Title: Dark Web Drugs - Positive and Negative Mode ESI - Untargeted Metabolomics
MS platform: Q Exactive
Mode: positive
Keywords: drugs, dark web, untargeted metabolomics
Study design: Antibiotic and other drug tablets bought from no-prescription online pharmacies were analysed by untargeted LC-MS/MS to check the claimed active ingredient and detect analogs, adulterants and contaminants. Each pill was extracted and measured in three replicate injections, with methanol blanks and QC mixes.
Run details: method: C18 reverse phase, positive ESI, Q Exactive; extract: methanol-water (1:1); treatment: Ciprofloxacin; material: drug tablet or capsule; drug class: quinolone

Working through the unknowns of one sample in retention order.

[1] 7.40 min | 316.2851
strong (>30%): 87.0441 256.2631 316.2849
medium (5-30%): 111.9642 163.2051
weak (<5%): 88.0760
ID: Ion C18H38NO3+, likely [M+H]+ of C18H37NO3; structure open. (p = 0.82).
Fragment ions: 316.2849 = C18H38NO3+ precursor | 256.2631 = C16H34NO+ (C2H4O2 lost) | 88.0760 = C4H10NO+ | 87.0441 = C4H7O2+
Possible structures for C18H37NO3 [M+H]+ (probability): 2-[dodecyl(2-hydroxyethyl)amino]ethyl acetate, CCCCCCCCCCCCN(CCO)CCOC(C)=O 0.24 | not listed 0.76

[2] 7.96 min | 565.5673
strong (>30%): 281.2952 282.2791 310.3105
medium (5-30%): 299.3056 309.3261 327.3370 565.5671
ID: Likely N-[2-(hexadecanoylamino)ethyl]octadecanamide, CCCCCCCCCCCCCCCCCC(=O)NCCNC(=O)CCCCCCCCCCCCCCC or a close isomer (C36H72N2O2, [M+H]+). Class: Fatty Acyls. (p = 0.73).
Fragment ions: 565.5671 = C36H73N2O2+ precursor | 327.3370 = C20H43N2O+ | 310.3105 = C20H40NO+ | 309.3261 = C20H41N2+ | 299.3056 = C18H39N2O+ | 282.2791 = C18H36NO+ | 281.2952 = C18H37N2+
Possible structures for C36H72N2O2 [M+H]+ (probability): N-[2-(hexadecanoylamino)ethyl]octadecanamide, CCCCCCCCCCCCCCCCCC(=O)NCCNC(=O)CCCCCCCCCCCCCCC 0.73 | not listed 0.27

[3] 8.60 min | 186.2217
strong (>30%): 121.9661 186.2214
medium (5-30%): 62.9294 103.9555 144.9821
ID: Tentative composition C12H28N+. Much of the strong signal is not assigned to this ion.
